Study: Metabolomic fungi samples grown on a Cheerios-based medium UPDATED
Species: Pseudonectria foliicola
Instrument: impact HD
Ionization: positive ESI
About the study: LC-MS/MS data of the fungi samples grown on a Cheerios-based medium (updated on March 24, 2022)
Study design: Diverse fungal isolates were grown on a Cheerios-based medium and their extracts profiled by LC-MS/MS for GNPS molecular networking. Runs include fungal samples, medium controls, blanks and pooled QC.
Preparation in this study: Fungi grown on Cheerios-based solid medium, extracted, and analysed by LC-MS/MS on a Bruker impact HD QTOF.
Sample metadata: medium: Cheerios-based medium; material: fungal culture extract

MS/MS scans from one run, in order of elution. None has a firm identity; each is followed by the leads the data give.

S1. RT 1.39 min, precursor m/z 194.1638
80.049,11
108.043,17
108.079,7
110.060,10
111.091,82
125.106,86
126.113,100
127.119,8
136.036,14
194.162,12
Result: Tentative composition C11H20N3+. This spectrum alone may not be enough to confirm it. Confidence 0.76.

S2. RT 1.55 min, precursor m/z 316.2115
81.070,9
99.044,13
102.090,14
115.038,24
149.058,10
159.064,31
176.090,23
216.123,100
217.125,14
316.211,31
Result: Tentatively COC(=O)CCC(=O)OCCN1C(C)(C)CC(O)CC1(C)C (C16H29NO5, [M+H]+). Confidence 0.50.
Possible structures for C16H29NO5 [M+H]+ (probability): COC(=O)CCC(=O)OCCN1C(C)(C)CC(O)CC1(C)C 50% | C=C(CC(=O)OC)OOCCN1C(C)(C)CC(O)CC1(C)C 6% | COC(=O)CCC(=O)OCCN1C(C)(C)CCC(O)C1(C)C 3% | other 41%

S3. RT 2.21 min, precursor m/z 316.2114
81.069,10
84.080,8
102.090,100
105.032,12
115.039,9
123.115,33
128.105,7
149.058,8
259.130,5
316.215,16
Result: Ion C16H30NO5+, likely [M+H]+ of C16H29NO5; structure open. Confidence 0.90.
Possible structures for C16H29NO5 [M+H]+ (probability): COC(=O)CCC(=O)OCCN1C(C)(C)CC(O)CC1(C)C 11% | CC1(C)CC(OC(=O)CCCC(=O)O)CC(C)(C)N1CCO (in silico) 3% | COC(=O)CCC(=O)OC1CC(C)(C)N(CCO)C(C)(C)C1 (in silico) 3% | other 83%

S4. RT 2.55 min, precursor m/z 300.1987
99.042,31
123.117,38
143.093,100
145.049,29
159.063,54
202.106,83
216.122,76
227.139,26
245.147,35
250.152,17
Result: Fragments with one fitting formula: 123.117 C9H15+. Formula: undetermined. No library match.

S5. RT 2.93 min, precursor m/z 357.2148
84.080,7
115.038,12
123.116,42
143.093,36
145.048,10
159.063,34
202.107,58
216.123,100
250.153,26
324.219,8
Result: Likely magnesium adduct ion: MgC17H34N2O2Cl+. Confidence 0.51.

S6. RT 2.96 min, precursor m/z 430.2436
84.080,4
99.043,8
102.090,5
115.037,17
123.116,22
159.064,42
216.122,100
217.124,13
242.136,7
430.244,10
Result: Likely COC(=O)CCC(=O)OCCN1C(C)(C)CC(OC(=O)CCC(=O)OC)CC1(C)C (C21H35NO8, [M+H]+). Confidence 0.78.
Possible structures for C21H35NO8 [M+H]+ (probability): COC(=O)CCC(=O)OCCN1C(C)(C)CC(OC(=O)CCC(=O)OC)CC1(C)C 78% | other 22%

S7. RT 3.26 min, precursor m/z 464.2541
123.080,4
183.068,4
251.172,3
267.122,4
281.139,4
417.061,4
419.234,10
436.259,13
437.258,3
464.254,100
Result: Mass differences fit CO to 436.259. Tentative composition C27H34N3O4+. Confidence 0.53.

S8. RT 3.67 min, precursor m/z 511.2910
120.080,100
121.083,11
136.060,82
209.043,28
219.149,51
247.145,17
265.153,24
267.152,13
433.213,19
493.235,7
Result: Ion C28H39N4O5+, likely [M+H]+ of C28H38N4O5; structure open. Confidence 0.74.
Possible structures for C28H38N4O5 [M+H]+ (probability): Bilaid A, CC(C)C(NC(=O)C(N)Cc1ccccc1)C(=O)NC(C(=O)NC(Cc1ccccc1)C(=O)O)C(C)C 21% | CC(C)C(N)C(=O)NC(Cc1ccccc1)C(=O)NC(Cc1ccccc1)C(=O)NC(C(=O)O)C(C)C (in silico) 4% | other 75%
